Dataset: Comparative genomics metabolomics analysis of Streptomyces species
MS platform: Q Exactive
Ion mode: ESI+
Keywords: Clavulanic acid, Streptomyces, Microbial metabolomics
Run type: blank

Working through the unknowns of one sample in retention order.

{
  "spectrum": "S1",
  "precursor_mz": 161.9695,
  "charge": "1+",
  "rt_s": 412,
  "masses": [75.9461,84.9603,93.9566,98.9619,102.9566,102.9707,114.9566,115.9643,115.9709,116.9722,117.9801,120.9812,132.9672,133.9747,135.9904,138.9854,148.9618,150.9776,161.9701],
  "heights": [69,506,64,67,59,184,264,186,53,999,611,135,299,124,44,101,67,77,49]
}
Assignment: Reads as inorganic or metal-containing ion.

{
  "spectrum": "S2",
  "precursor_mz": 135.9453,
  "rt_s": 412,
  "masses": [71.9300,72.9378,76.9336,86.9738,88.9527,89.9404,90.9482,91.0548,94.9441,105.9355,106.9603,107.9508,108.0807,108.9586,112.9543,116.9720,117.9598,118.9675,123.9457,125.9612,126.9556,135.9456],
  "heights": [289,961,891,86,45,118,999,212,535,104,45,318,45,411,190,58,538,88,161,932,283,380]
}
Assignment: Reads as inorganic or metal-containing ion.

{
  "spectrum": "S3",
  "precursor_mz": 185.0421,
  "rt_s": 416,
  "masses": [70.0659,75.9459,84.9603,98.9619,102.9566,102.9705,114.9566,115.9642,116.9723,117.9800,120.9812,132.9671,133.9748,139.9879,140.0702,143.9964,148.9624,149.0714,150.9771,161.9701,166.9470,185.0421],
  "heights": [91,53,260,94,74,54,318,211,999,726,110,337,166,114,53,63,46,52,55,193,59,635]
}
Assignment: Reads as inorganic or metal-containing ion.

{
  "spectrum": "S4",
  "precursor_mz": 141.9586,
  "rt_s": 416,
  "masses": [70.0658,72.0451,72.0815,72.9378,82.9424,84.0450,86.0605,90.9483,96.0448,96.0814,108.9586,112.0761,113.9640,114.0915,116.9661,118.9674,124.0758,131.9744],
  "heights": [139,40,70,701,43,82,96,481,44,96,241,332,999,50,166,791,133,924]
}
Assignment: Reads as inorganic or metal-containing ion.

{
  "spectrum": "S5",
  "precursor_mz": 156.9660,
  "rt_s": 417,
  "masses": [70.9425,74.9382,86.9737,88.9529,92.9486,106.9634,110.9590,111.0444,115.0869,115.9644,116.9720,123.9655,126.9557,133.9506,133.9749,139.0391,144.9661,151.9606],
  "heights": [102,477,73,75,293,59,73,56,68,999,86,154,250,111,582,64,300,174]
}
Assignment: Reads as inorganic or metal-containing ion.

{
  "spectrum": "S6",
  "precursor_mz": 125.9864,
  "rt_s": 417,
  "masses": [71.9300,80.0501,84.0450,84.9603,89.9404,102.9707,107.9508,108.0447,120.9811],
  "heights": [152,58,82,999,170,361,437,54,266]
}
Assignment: Reads as inorganic or metal-containing ion.

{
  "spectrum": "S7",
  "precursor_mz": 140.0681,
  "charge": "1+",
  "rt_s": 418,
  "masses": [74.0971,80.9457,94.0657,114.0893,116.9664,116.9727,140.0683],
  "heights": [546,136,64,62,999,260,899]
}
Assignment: Unknown.

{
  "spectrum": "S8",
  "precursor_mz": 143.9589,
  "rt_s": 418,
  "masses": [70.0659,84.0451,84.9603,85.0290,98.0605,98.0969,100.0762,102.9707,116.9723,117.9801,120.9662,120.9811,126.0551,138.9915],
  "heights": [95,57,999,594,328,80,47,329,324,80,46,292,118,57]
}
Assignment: Reads as inorganic or metal-containing ion. This scan alone may not settle the call.

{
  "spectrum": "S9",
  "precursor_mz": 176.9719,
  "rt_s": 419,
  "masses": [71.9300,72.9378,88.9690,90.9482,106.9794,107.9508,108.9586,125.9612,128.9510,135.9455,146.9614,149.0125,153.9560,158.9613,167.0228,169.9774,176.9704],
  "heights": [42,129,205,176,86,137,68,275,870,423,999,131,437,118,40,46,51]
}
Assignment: Reads as inorganic or metal-containing ion.

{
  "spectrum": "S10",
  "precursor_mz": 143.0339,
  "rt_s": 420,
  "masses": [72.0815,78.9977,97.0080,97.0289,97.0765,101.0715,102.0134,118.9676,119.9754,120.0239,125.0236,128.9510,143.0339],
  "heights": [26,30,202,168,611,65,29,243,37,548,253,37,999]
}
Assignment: C6H7O4+; most likely C6H6O4 as [M+H]+. No structure assigned.

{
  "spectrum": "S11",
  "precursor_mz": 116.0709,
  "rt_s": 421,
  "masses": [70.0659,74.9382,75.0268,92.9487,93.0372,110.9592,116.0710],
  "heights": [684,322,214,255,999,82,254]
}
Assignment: Ion formula C5H10NO2+; adduct and structure open. Much of the strong signal is not assigned to this ion.

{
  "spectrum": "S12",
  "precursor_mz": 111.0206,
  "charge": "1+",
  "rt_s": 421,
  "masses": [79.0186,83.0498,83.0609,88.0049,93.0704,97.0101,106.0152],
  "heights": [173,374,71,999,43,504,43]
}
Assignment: Unknown.

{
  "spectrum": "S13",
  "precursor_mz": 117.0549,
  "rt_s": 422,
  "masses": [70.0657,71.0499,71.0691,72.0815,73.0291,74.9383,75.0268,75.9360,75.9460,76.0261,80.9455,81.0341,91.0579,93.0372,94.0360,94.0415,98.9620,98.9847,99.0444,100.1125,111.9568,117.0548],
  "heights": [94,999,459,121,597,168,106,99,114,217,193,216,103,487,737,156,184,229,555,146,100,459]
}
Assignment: C5H9O3+; most likely C5H8O3 as [M+H]+. No structure assigned.

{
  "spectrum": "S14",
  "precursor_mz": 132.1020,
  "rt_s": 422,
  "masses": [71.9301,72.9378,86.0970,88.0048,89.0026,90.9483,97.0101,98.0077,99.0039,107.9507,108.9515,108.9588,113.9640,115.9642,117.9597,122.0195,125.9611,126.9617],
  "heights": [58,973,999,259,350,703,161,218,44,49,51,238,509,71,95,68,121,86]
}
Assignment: [M+H]+ of C6H13NO2; a weak lead is Leucine, CC(C)CC(N)C(=O)O or something close to it. Much of the strong signal is not assigned to this ion.

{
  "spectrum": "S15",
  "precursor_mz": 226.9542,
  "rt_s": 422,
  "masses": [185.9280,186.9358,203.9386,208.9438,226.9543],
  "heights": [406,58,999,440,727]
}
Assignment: Reads as inorganic or metal-containing ion.

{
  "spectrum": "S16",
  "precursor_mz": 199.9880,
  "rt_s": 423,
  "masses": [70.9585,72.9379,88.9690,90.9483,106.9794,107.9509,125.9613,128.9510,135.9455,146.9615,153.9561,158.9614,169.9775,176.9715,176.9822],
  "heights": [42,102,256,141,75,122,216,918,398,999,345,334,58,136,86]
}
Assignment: Reads as inorganic or metal-containing ion.

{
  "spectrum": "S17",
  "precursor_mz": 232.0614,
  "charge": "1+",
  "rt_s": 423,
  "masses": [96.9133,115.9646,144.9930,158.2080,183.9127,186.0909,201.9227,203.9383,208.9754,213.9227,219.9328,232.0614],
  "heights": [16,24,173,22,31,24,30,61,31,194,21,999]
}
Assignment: Ion formula C7H15NNaO4S+; adduct and structure open.

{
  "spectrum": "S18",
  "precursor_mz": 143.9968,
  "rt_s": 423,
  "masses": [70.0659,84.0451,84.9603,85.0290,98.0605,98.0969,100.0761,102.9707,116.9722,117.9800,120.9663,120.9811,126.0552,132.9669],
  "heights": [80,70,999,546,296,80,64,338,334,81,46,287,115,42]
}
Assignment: Reads as inorganic or metal-containing ion. This scan alone may not settle the call.

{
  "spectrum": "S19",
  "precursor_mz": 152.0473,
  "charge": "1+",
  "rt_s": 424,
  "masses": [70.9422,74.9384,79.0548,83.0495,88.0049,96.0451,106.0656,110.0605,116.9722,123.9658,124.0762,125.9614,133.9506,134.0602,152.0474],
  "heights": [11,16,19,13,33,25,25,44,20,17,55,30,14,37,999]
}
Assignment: Fragments with one fitting formula: 96.0451 C5H6NO+, 83.0495 C5H7O+, 79.0548 C6H7+.

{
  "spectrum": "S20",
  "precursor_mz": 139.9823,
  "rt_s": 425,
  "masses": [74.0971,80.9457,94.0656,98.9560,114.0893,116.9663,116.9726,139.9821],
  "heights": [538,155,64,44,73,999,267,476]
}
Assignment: No annotation.

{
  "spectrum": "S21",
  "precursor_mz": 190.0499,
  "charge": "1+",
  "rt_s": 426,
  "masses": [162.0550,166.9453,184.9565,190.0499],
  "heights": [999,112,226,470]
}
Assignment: C10H8NO3+; most likely C10H7NO3 as [M+H]+. No structure assigned. Class: Quinolines and derivatives. This scan alone may not settle the call.
Assigned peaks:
  162.0550 = C9H8NO2+
  190.0499 = precursor
Possible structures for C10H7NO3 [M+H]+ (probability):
  Kynurenic acid, O=C(O)c1cc(=O)c2ccccc2[nH]1 (0.30)
  8-hydroxy-2-quinolinecarboxylic acid, O=C(O)c1ccc2cccc(O)c2n1 (0.04)
  something else (0.66)

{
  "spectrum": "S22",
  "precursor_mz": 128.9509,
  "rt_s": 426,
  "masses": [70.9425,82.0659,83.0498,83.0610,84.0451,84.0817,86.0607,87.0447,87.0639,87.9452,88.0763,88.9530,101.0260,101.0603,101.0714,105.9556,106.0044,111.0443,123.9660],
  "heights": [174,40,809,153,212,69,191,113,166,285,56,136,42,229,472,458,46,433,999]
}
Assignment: Unknown.
